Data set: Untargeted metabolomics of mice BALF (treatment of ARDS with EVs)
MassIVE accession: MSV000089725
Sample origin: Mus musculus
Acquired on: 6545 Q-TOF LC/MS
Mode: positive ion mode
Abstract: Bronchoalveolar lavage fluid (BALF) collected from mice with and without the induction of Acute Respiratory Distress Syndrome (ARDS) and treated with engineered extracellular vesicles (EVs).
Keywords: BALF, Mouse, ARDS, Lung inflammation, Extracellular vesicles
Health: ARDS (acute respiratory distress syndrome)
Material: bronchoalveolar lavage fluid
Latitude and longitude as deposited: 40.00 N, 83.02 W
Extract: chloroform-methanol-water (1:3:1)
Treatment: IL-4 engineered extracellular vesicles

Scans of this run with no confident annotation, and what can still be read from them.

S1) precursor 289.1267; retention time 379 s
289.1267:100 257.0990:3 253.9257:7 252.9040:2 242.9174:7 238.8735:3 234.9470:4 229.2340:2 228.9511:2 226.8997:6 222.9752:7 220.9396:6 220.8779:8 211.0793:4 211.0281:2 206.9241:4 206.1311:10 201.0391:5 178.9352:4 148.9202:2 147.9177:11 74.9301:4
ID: Mass differences fit CH4O to 257.0990, C6H6 to 211.0793.

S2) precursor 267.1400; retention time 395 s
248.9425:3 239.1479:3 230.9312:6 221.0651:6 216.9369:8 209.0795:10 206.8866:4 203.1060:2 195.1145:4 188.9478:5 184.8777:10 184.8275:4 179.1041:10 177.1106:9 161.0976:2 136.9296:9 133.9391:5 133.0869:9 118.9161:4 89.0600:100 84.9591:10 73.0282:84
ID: Ranked ion formulas (unconfirmed): C18H19O2+ (30% of fragment height).

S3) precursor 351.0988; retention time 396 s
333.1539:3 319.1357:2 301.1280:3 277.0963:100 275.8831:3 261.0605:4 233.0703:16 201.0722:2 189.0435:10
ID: Ranked ion formulas (unconfirmed): C19H15N2O5+ (56% of fragment height).

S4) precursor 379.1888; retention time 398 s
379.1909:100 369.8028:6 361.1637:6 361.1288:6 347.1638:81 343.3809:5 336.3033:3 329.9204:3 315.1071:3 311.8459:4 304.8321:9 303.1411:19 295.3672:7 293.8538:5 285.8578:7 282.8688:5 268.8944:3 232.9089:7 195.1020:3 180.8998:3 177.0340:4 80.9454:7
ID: Tentative composition C22H28NaO4+. (p = 0.56).
Assigned peaks: 347.1638 = C21H24NaO3+; 379.1909 = precursor

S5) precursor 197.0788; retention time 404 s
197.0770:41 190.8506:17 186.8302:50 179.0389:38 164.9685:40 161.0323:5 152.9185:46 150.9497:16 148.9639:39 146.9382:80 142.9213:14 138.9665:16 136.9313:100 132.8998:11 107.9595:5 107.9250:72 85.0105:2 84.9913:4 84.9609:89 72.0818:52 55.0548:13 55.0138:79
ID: Unassigned.

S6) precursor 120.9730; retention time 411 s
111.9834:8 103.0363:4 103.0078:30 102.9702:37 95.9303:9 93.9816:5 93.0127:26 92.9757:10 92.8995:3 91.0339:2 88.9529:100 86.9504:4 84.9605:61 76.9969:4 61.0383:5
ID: Reads as inorganic or metal-containing ion. (p = 0.80)

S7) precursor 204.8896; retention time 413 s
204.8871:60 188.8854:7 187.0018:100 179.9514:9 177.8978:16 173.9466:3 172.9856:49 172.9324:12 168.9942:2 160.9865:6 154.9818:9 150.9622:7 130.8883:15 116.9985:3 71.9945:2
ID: Reads as inorganic or metal-containing ion. (p = 0.65)

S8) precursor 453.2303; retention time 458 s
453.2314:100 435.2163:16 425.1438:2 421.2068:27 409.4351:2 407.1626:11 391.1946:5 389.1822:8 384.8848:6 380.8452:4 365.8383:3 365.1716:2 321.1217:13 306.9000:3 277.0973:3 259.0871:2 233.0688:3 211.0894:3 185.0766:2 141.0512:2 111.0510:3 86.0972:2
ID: Tentative composition C25H30FN4O3+. This scan alone may not settle the call.
